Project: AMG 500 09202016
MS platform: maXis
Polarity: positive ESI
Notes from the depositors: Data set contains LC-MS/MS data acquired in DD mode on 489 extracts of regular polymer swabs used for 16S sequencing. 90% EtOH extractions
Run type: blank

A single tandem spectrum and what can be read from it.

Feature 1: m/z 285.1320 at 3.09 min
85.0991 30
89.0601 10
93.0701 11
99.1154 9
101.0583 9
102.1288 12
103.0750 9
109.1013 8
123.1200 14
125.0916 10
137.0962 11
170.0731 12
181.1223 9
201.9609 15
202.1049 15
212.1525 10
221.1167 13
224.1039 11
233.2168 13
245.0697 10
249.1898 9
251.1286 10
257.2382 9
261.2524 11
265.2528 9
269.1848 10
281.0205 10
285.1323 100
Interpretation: Precursor loses CH2O2 + H2O to 221.1167. By mass alone: 109.1013 C8H13+, 93.0701 C7H9+, 89.0601 C4H9O2+. Often a marker: 89.0601 (polyethylene glycol unit); isomers are possible.
